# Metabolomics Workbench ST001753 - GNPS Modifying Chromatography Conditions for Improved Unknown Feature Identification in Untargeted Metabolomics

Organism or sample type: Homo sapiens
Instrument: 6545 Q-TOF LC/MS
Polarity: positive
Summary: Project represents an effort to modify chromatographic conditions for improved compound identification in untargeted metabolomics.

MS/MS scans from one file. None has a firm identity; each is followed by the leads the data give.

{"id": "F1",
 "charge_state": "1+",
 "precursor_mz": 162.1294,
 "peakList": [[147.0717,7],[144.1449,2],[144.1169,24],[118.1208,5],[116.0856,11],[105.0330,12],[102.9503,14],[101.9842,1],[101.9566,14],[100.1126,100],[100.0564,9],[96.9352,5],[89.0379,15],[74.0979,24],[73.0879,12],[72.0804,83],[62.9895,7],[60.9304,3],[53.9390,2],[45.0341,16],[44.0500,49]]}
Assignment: Small ions: 72.0804 C4H10N+, 44.0500 C2H6N+. Formula: undetermined. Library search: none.

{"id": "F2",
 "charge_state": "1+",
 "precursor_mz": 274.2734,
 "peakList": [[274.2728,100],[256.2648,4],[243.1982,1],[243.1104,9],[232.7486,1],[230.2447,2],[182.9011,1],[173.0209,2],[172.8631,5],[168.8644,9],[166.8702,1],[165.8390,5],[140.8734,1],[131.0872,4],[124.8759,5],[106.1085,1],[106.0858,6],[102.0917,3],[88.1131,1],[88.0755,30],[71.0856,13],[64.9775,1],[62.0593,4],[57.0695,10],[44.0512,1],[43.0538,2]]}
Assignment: [M+H]+ of C16H35NO2; a weak lead is Lauryldiethanolamine, CCCCCCCCCCCCN(CCO)CCO or something close to it. Confidence 0.58.
Ranked candidates: Lauryldiethanolamine, CCCCCCCCCCCCN(CCO)CCO as [M+H]+ (0.58) | Palmitic acid, CCCCCCCCCCCCCCCC(=O)O as [M+NH4]+ (0.29) | other (0.13)
Peak assignments: 43.0538 = C3H7+ | 57.0695 = C4H9+ | 62.0593 = C2H8NO+ | 71.0856 = C5H11+ | 88.0755 = C4H10NO+ | 102.0917 = C5H12NO+ | 106.0858 = C4H12NO2+ | 274.2728 = C16H36NO2+ (precursor)

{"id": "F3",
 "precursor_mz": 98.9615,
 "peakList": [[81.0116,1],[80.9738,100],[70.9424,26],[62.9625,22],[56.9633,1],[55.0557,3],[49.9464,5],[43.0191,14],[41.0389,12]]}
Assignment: Likely inorganic or metal-containing ion. Confidence 0.80.

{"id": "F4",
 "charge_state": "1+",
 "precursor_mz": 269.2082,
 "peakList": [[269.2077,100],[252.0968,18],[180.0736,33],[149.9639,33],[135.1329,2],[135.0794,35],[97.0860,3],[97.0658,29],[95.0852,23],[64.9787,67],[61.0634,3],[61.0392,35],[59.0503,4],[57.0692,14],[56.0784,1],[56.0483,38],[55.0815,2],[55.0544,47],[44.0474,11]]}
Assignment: Small ions: 57.0692 C4H9+, 55.0544 C4H7+. Formula: undetermined. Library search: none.

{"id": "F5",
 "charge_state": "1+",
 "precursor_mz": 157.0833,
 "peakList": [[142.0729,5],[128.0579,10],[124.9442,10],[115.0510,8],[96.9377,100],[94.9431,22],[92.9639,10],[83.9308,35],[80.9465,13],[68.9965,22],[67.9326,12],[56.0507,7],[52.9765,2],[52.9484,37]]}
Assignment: Likely inorganic or metal-containing ion. Confidence 0.80.

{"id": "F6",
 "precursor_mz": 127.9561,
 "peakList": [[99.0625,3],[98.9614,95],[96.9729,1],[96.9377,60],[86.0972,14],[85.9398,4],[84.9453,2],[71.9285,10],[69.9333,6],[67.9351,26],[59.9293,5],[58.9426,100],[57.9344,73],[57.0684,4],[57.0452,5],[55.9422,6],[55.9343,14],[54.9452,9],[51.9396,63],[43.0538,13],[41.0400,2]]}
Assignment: Likely inorganic or metal-containing ion. Confidence 0.80.

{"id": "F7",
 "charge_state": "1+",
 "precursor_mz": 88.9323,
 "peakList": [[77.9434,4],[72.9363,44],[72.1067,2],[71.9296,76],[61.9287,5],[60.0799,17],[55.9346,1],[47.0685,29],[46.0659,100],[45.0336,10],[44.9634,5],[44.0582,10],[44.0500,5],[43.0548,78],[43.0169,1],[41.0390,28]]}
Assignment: Probably not a sample metabolite as such: iron adduct ion, FeHO2+. Confidence 0.97.

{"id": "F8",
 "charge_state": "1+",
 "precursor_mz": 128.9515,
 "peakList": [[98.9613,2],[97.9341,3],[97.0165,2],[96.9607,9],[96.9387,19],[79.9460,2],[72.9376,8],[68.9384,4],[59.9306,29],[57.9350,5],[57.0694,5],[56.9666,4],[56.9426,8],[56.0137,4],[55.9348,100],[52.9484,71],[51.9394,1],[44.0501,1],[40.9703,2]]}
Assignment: Likely inorganic or metal-containing ion. Confidence 0.80.

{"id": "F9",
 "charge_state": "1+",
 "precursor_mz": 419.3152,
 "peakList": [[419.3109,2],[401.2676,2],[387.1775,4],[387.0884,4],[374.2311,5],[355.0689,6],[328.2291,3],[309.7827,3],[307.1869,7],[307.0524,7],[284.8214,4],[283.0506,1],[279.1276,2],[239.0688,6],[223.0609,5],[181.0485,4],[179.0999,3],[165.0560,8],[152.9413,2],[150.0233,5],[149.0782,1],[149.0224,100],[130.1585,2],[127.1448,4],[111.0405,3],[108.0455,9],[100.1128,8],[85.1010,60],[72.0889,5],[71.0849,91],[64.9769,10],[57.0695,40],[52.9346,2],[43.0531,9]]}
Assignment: Best ion formula, uncertain: C26H43O4+. The call may need more than this one scan. Confidence 0.70.
Peak assignments: 57.0695 = C4H9+ | 71.0849 = C5H11+ | 85.1010 = C6H13+ | 149.0224 = C8H5O3+ | 419.3109 = C26H43O4+ (precursor)

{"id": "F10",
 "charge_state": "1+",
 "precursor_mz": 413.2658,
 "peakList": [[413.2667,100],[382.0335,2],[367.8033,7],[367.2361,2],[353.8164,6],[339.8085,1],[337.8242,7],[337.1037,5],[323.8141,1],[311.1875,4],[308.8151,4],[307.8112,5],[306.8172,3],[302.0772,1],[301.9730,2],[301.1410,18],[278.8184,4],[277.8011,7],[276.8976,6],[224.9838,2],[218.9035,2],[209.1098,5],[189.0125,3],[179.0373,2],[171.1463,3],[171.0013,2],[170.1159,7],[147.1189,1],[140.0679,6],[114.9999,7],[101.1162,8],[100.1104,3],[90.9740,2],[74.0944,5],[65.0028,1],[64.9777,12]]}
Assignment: Best ion formula, uncertain: C24H38NaO4+.

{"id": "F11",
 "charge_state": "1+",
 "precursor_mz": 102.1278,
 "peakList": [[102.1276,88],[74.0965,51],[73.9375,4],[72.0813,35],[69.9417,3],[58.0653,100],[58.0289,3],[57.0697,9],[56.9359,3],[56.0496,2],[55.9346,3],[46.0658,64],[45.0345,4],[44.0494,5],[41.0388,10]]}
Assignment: [M+H]+ of C6H15N, probably Triethylamine, CCN(CC)CC. Confidence 0.80.
Ranked candidates for C6H15N [M+H]+: Triethylamine, CCN(CC)CC (0.80) | other (0.20)
Peak assignments: 41.0388 = C3H5+ | 44.0494 = C2H6N+ | 46.0658 = C2H8N+ | 57.0697 = C4H9+ | 58.0653 = C3H8N+ | 72.0813 = C4H10N+ | 74.0965 = C4H12N+ | 102.1276 = C6H16N+ (precursor)

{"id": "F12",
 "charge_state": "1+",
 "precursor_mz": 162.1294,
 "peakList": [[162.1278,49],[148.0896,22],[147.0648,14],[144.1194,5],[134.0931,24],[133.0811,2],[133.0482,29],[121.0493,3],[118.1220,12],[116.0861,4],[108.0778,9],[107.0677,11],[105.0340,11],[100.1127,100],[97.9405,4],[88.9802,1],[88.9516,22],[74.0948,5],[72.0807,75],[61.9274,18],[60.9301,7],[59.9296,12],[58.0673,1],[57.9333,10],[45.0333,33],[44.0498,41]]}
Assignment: Small ions: 72.0807 C4H10N+, 44.0498 C2H6N+. Formula: undetermined. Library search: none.

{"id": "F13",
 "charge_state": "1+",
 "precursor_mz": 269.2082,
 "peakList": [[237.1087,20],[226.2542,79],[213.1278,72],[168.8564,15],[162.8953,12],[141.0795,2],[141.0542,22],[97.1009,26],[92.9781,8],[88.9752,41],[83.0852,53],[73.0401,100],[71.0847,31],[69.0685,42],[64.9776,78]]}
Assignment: Small ions: 71.0847 C5H11+. Formula: undetermined. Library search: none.

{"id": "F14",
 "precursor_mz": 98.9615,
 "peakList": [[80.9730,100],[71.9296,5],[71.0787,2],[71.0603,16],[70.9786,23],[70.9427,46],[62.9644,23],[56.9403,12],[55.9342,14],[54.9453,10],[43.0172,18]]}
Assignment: Likely inorganic or metal-containing ion. Confidence 0.80.

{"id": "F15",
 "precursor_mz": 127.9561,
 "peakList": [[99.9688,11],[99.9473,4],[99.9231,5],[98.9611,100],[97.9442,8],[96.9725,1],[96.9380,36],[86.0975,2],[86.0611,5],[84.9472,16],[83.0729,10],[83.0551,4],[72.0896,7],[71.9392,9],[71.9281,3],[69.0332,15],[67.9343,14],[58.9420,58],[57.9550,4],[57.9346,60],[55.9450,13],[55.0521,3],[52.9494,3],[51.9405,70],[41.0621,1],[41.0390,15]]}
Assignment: Likely inorganic or metal-containing ion. Confidence 0.80.

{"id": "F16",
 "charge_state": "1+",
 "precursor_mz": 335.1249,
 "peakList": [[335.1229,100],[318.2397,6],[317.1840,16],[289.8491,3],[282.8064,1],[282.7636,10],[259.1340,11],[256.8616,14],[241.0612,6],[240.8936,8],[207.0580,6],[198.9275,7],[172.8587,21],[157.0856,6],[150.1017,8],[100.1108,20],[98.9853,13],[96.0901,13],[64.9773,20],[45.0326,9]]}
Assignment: Small ions: 150.1017 C8H12N3+, 100.1108 C6H14N+, 45.0326 C2H5O+. Formula: undetermined. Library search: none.
